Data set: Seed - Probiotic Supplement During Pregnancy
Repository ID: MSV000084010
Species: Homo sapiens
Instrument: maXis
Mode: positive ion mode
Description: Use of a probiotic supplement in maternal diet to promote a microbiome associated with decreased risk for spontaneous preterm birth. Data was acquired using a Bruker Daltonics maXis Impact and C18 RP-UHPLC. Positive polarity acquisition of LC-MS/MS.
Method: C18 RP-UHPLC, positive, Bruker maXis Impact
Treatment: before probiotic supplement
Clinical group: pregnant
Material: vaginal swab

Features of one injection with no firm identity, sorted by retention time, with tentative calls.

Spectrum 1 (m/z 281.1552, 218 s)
abundant, >40%:
133.0665 [C9H9O+],107.0510 [C7H7O+]
less abundant, 10-40%:
189.0250,187.1126 [C13H15O+ (C6H6O lost)],147.0826 [C10H11O+],98.9771
low abundance, <10%:
231.0716,207.0323,163.0094,161.0978 [C11H13O+],159.0853,158.9976,148.0853,145.0660 [C10H9O+],121.0653 [C8H9O+],115.0546,108.0533,105.0717 [C8H9+]
Annotation: Tentative composition C19H21O2+.

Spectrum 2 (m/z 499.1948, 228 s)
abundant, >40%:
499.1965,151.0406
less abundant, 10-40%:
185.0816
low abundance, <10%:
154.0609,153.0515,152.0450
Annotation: Ranked ion formulas (unconfirmed): C25H32NaO9+ (score 0.11, explains 100%).

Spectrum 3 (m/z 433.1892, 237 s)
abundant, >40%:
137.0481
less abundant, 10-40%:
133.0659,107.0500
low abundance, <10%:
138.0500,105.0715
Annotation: Ranked ion formulas (unconfirmed): C24H25N4O4+ (score 0.12, explains 100%).

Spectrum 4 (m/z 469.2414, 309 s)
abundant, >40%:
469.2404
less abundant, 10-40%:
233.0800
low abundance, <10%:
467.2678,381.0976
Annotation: Tentative composition C22H38NaO9+. Another ion of the same compound would help confirm this.

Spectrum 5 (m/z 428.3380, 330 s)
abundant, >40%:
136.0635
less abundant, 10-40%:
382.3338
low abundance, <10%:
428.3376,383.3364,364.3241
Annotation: Tentative composition C24H46NO5+. This scan alone may not settle the call. Much of the strong signal is not assigned to this ion.

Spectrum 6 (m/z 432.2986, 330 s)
abundant, >40%:
136.0634 [C5H6N5+]
less abundant, 10-40%:
432.2973 [precursor],137.0483
Annotation: Ion C23H38N5O3+, likely [M+H]+ of C23H37N5O3; structure open. This scan alone may not settle the call.
Candidates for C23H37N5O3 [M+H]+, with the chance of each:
O=C(O)CCCCCCCCCCCCCCCCC(=O)Nc1ncnc2nc[nH]c12 (in silico) 12%
not listed 88%

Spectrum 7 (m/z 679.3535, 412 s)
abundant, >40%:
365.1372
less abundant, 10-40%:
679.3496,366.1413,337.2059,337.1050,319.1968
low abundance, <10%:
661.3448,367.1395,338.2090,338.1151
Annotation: Ranked ion formulas (unconfirmed): C36H55O10S+ (score 0.35, explains 86%).

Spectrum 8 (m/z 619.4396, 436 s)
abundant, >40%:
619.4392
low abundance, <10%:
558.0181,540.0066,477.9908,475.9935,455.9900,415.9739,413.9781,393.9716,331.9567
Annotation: The ion is C31H64NaO10+. Another ion of the same compound would help confirm this.

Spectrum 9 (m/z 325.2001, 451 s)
abundant, >40%:
325.1998 [precursor]
less abundant, 10-40%:
269.1363 [C12H22NaO5+ (C4H8 lost)]
low abundance, <10%:
270.1386,110.9746
Annotation: [M+Na]+ of C16H30O5; best candidate, uncertain: dibutyl 2-butoxybutanedioate, CCCCOC(=O)CC(OCCCC)C(=O)OCCCC. Another ion of the same compound would help confirm this.

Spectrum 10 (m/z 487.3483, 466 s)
abundant, >40%:
469.3317 [C30H45O4+ (H2O lost)]
less abundant, 10-40%:
470.3360,423.3276 [C29H43O2+ (CH2O2 + H2O lost)]
low abundance, <10%:
485.3423,471.3345,441.3390 [C29H45O3+ (CH2O2 lost)],427.3260 [C28H43O3+ (C2H4O2 lost)],424.3324,405.3130,382.3200,381.3136 [C27H41O+],345.2106,340.2715,333.2125,332.1888,331.1909 [C20H27O4+],285.1831,271.1725 [C18H23O2+],201.1302 [C14H17O+]
Annotation: Ion C30H47O5+, likely [M+H]+ of C30H46O5; structure open. This scan alone may not settle the call.

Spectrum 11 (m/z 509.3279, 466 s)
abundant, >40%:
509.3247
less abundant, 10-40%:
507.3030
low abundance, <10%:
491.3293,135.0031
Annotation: The ion is C30H46NaO5+. Another ion of the same compound would help confirm this.

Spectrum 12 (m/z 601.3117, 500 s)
abundant, >40%:
601.3113 [precursor],315.0984
less abundant, 10-40%:
545.2488 [C24H43NaO10P+ (C4H8 lost)],527.2381 [C24H41NaO9P+ (C4H10O lost)],499.2464,316.0996,259.0352,179.0687 [C8H12NaO3+]
low abundance, <10%:
599.4000,546.2528,528.2418,501.2556,500.2428,472.1783,471.1766 [C20H33NaO9P+],445.1934,443.1824 [C19H33NaO8P+],427.1835 [C19H33NaO7P+],425.1709 [C19H31NaO7P+],397.1033,387.1177,369.1036,333.1143,241.0252,215.0483,213.0292 [C7H11NaO4P+],159.0206
Annotation: Ion C28H51NaO10P+, likely [M+Na]+ of C28H51O10P; structure open.

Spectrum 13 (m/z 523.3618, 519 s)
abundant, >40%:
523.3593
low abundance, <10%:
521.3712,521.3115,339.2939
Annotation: Tentative composition C28H52NaO7+. This scan alone may not settle the call.

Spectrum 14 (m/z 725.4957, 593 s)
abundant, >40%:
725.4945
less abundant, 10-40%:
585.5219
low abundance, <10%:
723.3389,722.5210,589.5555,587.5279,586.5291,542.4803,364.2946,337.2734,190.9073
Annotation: Tentative composition C39H75KO7P+. Another ion of the same compound would help confirm this.
